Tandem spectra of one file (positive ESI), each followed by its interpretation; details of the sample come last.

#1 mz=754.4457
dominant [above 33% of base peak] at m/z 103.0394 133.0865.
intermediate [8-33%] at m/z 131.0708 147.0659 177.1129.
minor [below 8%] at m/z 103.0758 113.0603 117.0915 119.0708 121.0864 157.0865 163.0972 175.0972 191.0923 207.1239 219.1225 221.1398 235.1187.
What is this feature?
Likely formula C32H64O18 ([M+NH4]+, ion C32H68NO18+). Estimated probability 0.87. RT = 138 s.
Assigned peaks: 177.1129: C8H17O4+; 175.0972: C8H15O4+; 163.0972: C7H15O4+; 147.0659: C6H11O4+; 133.0865: C6H13O3+; 131.0708: C6H11O3+; 117.0915: C6H13O2+; 103.0394: C4H7O3+

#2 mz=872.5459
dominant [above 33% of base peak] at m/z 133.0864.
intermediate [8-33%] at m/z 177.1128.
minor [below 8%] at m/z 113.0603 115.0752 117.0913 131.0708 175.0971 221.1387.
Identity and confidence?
Likely formula C38H78O20 ([M+NH4]+, ion C38H82NO20+). Class: Organooxygen compounds. Estimated probability 0.89. RT = 153 s.
Chance of each structure for C38H78O20 [M+NH4]+: OCCOCCOCCOCCOCCOCCOCCOCCOCCOCCOCCOCCOCCOCCOCCOCCOCCOCCOCCO 47%; none of these 53%
Assigned peaks: 177.1128: C8H17O4+; 175.0971: C8H15O4+; 133.0864: C6H13O3+; 131.0708: C6H11O3+

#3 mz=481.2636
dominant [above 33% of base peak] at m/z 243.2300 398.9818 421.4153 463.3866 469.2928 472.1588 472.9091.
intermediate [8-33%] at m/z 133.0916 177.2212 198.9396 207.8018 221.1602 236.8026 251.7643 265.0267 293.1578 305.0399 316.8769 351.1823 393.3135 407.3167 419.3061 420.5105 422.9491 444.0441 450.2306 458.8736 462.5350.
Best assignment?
Best ion formula, uncertain: C20H42NaO11+. Another ion of the same compound would help confirm this. RT = 158 s

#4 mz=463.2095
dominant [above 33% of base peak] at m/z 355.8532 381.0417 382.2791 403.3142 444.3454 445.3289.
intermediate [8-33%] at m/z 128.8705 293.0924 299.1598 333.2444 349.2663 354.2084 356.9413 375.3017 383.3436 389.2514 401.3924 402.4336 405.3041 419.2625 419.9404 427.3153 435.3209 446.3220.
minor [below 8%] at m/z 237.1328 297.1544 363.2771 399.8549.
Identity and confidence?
Best ion formula, uncertain: C23H24N10Na+. Another ion of the same compound would help confirm this. Much of the strong signal is not assigned to this ion. RT = 176 s

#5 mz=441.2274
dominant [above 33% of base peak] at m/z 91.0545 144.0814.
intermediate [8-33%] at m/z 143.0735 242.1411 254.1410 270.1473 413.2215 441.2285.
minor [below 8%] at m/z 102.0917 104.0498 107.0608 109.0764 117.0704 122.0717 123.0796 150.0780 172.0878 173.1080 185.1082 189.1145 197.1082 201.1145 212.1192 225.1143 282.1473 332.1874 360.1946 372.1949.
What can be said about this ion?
[M+H]+ of C23H24N10, probably c1ccc(Cn2cc(CN(Cc3cn(Cc4ccccc4)nn3)Cc3cn[nH]n3)nn2)cc1. Estimated probability 0.71. RT = 177 s.
Chance of each structure for C23H24N10 [M+H]+: c1ccc(Cn2cc(CN(Cc3cn(Cc4ccccc4)nn3)Cc3cn[nH]n3)nn2)cc1 71%; none of these 29%
Assigned peaks: 441.2285: C23H25N10+ (precursor); 372.1949: C21H22N7+ (piece *CN(Cc1cn(Cc2ccccc2)nn1)Cc1cn(Cc2ccccc2)nn1); 360.1946: C20H22N7+ (piece *N(Cc1cn(Cc2ccccc2)nn1)Cc1cn(Cc2ccccc2)nn1); 270.1473: C13H16N7+ (piece *N(Cc1cn(Cc2ccccc2)nn1)Cc1cn[nH]n1); 254.1410: C14H16N5+; 242.1411: C13H16N5+; 201.1145: C11H13N4+; 197.1082: C13H13N2+; 185.1082: C12H13N2+; 144.0814: C10H10N+; 117.0704: C9H9+; 104.0498: C7H6N+; 91.0545: C7H7+ benzyl/tropylium

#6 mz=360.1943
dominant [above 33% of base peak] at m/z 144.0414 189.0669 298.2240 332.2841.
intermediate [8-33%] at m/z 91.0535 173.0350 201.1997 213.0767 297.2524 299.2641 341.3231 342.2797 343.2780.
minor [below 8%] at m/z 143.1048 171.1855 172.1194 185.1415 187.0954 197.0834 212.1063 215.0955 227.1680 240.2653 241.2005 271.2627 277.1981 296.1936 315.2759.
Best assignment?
Composition C20H22N7+; not identified further. This scan alone may not settle the call. Much of the strong signal is not assigned to this ion. RT = 181 s

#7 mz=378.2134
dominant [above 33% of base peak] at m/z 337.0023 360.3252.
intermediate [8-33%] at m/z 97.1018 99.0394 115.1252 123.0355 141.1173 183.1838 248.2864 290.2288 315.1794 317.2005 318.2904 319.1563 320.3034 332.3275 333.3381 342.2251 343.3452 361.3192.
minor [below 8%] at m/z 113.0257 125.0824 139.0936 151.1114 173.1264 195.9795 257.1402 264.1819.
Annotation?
By mass alone: 125.0824 C5H9N4+, 97.1018 C7H13+. RT = 252 s

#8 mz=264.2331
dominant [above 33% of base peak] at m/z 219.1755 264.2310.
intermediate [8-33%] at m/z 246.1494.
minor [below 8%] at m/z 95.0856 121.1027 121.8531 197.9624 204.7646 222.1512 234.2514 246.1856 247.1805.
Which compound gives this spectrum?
Formula candidates: C17H30NO+ 0.75. Top candidate: [M+H]+ of C17H29NO. Precursor loses C2H7N to 219.1755. RT = 266 s

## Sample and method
Organism or sample type: Homo sapiens
Mass spectrometer: LTQ Orbitrap Velos
Treatment: SARS-CoV-2 infection (USA-WA1/2020)
Time: 24 h
Strain: HEK293T-ACE2
Material: cells
Title: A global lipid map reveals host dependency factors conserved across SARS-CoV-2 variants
